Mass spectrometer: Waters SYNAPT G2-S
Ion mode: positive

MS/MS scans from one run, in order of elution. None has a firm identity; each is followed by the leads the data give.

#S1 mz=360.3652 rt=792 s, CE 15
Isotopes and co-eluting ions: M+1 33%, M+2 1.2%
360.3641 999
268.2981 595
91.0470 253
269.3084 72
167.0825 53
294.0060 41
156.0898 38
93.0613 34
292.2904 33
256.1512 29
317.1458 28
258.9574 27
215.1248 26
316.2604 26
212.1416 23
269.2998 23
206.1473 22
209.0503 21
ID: Tentatively Cetalkonium, CCCCCCCCCCCCCCCC[N+](C)(C)Cc1ccccc1 or a related isomer (C25H46N, [M]+). A better scan would help confirm this. Estimated probability 0.52.
Candidates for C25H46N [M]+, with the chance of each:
- Cetalkonium, CCCCCCCCCCCCCCCC[N+](C)(C)Cc1ccccc1, p=52%
- something else, p=48%

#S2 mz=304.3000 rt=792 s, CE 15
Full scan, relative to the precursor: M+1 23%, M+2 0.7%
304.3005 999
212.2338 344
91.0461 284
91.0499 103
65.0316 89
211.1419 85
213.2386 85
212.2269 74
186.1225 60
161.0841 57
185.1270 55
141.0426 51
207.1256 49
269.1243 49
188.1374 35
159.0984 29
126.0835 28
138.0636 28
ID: Ion formula probably C21H38N+.

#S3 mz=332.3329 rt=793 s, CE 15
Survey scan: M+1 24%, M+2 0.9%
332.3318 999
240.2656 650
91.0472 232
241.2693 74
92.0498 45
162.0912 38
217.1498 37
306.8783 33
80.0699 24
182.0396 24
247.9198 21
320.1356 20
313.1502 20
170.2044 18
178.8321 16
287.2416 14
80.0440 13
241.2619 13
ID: Tentatively Benzyl-dimethyl-tetradecylammonium, CCCCCCCCCCCCCC[N+](C)(C)Cc1ccccc1 or a related isomer (C23H42N, [M]+). Likely class: Benzene and substituted derivatives. A better scan would help confirm this. Estimated probability 0.51.
Candidates, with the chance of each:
- Benzyl-dimethyl-tetradecylammonium, CCCCCCCCCCCCCC[N+](C)(C)Cc1ccccc1 as [M]+, p=51%
- N-benzylhexadecan-1-amine, CCCCCCCCCCCCCCCCNCc1ccccc1 as [M+H]+, p=10%
- Piptamine(antibiotic), CCCCCCCCCCCCCCCN(C)Cc1ccccc1 as [M+H]+, p=3%
- something else, p=36%

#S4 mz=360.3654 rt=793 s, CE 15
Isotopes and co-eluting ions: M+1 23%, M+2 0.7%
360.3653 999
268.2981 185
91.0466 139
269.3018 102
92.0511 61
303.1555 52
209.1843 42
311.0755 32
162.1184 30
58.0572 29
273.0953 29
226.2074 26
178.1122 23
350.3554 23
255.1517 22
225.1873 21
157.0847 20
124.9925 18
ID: Ion formula probably C25H46N+. A better scan would help confirm this.

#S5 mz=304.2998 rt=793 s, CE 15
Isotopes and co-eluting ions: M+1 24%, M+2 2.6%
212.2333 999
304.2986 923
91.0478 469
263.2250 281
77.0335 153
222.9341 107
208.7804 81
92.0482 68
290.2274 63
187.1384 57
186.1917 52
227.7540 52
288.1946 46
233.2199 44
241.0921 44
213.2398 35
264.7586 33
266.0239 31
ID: The ion is C21H38N+. A better scan would help confirm this. Some main peaks are unassigned, so the spectrum may be mixed.

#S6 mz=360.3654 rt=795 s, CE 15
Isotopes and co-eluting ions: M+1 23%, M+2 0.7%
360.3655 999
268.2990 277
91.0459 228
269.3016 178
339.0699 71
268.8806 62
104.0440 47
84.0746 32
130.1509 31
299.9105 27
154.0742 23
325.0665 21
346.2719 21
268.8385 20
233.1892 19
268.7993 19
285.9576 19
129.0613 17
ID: Ion formula probably C25H46N+. A better scan would help confirm this.

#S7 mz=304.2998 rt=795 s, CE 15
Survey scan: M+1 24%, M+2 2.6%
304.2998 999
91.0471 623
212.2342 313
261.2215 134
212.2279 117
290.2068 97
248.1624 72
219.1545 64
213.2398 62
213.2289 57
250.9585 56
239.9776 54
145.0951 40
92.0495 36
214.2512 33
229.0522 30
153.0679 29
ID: Ion formula probably C21H38N+.

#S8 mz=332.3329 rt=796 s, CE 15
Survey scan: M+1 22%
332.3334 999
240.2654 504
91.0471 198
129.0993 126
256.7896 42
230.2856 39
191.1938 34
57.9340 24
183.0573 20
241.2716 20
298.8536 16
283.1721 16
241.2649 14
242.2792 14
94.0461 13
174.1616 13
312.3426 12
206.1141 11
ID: Tentatively Benzyl-dimethyl-tetradecylammonium, CCCCCCCCCCCCCC[N+](C)(C)Cc1ccccc1 or a related isomer (C23H42N, [M]+). This spectrum alone may not be enough to confirm it. Estimated probability 0.52.
Candidates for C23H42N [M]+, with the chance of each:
- Benzyl-dimethyl-tetradecylammonium, CCCCCCCCCCCCCC[N+](C)(C)Cc1ccccc1, p=52%
- something else, p=48%

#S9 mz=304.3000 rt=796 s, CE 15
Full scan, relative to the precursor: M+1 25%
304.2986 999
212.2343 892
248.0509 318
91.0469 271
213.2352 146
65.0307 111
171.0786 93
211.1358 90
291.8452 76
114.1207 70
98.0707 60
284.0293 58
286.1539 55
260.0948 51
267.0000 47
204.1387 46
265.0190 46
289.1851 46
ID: Tentatively Benzododecinium, CCCCCCCCCCCC[N+](C)(C)Cc1ccccc1 or a related isomer (C21H38N, [M]+).

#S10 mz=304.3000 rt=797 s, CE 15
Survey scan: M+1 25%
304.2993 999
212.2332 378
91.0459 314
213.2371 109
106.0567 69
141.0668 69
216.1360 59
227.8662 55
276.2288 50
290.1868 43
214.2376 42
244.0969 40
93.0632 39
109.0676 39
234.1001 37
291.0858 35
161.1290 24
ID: The ion is C21H38N+. A better scan would help confirm this.

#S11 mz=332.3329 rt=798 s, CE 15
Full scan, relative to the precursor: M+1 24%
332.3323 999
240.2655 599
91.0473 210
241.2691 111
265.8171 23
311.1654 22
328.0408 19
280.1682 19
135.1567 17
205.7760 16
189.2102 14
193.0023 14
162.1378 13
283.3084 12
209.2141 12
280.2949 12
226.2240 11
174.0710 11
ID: Ion formula probably C23H42N+. This spectrum alone may not be enough to confirm it. Estimated probability 0.61.
Candidates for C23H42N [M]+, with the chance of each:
- Benzyl-dimethyl-tetradecylammonium, CCCCCCCCCCCCCC[N+](C)(C)Cc1ccccc1, p=52%
- something else, p=48%

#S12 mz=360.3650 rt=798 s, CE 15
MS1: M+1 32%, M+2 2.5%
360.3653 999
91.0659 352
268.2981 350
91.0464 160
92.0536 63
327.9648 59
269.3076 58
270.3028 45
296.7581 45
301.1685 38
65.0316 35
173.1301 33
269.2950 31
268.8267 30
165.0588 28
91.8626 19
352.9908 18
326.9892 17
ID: Ion formula probably C25H46N+. A better scan would help confirm this.

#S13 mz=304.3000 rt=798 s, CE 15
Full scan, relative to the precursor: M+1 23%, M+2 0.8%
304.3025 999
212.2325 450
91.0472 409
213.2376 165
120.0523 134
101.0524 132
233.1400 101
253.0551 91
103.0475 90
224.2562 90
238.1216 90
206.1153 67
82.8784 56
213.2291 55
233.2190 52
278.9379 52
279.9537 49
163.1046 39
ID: The ion is C21H38N+. A better scan would help confirm this. Some main peaks are unassigned, so the spectrum may be mixed.

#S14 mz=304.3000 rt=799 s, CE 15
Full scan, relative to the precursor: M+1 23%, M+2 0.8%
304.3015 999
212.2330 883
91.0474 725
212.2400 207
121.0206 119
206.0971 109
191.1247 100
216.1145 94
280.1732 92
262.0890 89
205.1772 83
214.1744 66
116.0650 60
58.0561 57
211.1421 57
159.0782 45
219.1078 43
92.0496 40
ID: Ion formula probably C21H38N+. Some main peaks are unassigned, so the spectrum may be mixed.

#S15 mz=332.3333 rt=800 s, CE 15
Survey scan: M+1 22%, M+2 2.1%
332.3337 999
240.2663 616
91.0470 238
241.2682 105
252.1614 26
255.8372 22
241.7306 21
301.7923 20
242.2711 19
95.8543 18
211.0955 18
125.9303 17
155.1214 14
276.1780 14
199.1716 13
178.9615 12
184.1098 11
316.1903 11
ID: Tentatively Benzyl-dimethyl-tetradecylammonium, CCCCCCCCCCCCCC[N+](C)(C)Cc1ccccc1 or a related isomer (C23H42N, [M]+). This spectrum alone may not be enough to confirm it. Estimated probability 0.55.
Candidates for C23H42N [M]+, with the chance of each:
- Benzyl-dimethyl-tetradecylammonium, CCCCCCCCCCCCCC[N+](C)(C)Cc1ccccc1, p=55%
- something else, p=45%

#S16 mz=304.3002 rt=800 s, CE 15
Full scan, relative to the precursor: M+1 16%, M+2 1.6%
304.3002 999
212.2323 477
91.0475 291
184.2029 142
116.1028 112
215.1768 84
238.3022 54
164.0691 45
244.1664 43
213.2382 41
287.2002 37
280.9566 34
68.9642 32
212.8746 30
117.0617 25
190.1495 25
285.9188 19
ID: Ion formula probably C21H38N+. Some main peaks are unassigned, so the spectrum may be mixed.

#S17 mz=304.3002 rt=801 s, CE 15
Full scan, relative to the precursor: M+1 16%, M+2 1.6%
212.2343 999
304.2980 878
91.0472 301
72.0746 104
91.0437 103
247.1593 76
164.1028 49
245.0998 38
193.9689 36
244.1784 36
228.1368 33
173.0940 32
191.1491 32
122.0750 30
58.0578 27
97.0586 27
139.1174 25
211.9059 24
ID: Tentatively Benzododecinium, CCCCCCCCCCCC[N+](C)(C)Cc1ccccc1 or a related isomer (C21H38N, [M]+). Estimated probability 0.67.
Candidates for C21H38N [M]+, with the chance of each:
- Benzododecinium, CCCCCCCCCCCC[N+](C)(C)Cc1ccccc1, p=44%
- something else, p=56%

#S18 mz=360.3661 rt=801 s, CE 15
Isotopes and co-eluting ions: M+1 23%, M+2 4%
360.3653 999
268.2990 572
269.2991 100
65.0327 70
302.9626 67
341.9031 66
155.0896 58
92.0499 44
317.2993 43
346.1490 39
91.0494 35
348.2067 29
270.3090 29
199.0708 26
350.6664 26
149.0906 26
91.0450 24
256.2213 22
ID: Tentatively Cetalkonium, CCCCCCCCCCCCCCCC[N+](C)(C)Cc1ccccc1 or a related isomer (C25H46N, [M]+). Likely class: Benzene and substituted derivatives. A better scan would help confirm this. Estimated probability 0.58.
Candidates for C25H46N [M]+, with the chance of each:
- Cetalkonium, CCCCCCCCCCCCCCCC[N+](C)(C)Cc1ccccc1, p=58%
- benzyl-diethyl-tetradecylazanium, CCCCCCCCCCCCCC[N+](CC)(CC)Cc1ccccc1, p=3%
- something else, p=39%

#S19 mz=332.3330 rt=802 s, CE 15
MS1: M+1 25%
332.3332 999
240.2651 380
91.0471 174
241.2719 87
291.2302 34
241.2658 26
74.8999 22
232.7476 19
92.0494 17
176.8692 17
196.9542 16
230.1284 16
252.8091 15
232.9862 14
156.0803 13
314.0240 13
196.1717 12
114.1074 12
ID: Tentatively Benzyl-dimethyl-tetradecylammonium, CCCCCCCCCCCCCC[N+](C)(C)Cc1ccccc1 or a related isomer (C23H42N, [M]+). This spectrum alone may not be enough to confirm it. Estimated probability 0.52.
Candidates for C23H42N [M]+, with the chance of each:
- Benzyl-dimethyl-tetradecylammonium, CCCCCCCCCCCCCC[N+](C)(C)Cc1ccccc1, p=52%
- something else, p=48%

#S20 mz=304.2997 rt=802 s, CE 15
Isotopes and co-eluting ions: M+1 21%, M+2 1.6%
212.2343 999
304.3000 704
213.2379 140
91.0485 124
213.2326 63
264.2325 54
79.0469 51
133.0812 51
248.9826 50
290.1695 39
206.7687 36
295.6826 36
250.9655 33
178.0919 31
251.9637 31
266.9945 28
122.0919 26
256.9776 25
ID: Benzododecinium, CCCCCCCCCCCC[N+](C)(C)Cc1ccccc1 or a close isomer (C21H38N, [M]+). A better scan would help confirm this. Estimated probability 0.91.
Candidates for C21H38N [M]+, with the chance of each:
- Benzododecinium, CCCCCCCCCCCC[N+](C)(C)Cc1ccccc1, p=91%
- something else, p=9%

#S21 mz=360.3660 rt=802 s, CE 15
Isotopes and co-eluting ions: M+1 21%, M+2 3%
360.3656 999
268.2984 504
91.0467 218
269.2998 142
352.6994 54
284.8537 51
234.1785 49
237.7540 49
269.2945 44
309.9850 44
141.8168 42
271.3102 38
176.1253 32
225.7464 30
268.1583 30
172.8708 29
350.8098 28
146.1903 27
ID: Tentatively Cetalkonium, CCCCCCCCCCCCCCCC[N+](C)(C)Cc1ccccc1 or a related isomer (C25H46N, [M]+). A better scan would help confirm this. Estimated probability 0.55.
Candidates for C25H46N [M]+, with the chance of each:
- Cetalkonium, CCCCCCCCCCCCCCCC[N+](C)(C)Cc1ccccc1, p=55%
- benzyl(trihexyl)azanium, CCCCCC[N+](CCCCCC)(CCCCCC)Cc1ccccc1, p=3%
- something else, p=42%

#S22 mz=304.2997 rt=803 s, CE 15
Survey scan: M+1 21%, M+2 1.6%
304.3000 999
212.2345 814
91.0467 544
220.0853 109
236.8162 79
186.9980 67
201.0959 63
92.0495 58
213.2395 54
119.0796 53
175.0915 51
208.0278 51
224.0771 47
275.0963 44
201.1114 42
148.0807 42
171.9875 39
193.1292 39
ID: Tentatively Benzododecinium, CCCCCCCCCCCC[N+](C)(C)Cc1ccccc1 or a related isomer (C21H38N, [M]+). Likely class: Benzene and substituted derivatives. Estimated probability 0.67.
Candidates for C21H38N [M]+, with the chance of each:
- Benzododecinium, CCCCCCCCCCCC[N+](C)(C)Cc1ccccc1, p=44%
- something else, p=56%

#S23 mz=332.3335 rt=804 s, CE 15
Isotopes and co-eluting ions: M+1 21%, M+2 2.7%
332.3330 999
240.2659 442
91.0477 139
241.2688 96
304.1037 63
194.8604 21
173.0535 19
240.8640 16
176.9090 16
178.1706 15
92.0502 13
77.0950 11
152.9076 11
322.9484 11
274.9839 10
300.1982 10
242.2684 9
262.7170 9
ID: Tentatively Benzyl-dimethyl-tetradecylammonium, CCCCCCCCCCCCCC[N+](C)(C)Cc1ccccc1 or a related isomer (C23H42N, [M]+). This spectrum alone may not be enough to confirm it. Estimated probability 0.51.
Candidates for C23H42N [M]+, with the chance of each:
- Benzyl-dimethyl-tetradecylammonium, CCCCCCCCCCCCCC[N+](C)(C)Cc1ccccc1, p=51%
- something else, p=49%

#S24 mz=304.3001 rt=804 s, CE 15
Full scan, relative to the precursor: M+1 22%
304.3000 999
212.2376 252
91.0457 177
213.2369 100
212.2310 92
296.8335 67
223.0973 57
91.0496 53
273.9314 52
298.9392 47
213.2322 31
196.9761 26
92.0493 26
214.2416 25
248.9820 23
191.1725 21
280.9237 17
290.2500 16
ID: The ion is C21H38N+. A better scan would help confirm this.

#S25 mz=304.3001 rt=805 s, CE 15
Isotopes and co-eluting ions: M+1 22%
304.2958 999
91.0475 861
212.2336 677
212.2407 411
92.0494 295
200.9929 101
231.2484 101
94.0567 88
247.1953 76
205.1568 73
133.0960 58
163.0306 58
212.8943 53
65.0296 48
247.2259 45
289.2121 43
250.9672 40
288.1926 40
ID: Ion formula probably C21H38N+. Some main peaks are unassigned, so the spectrum may be mixed.
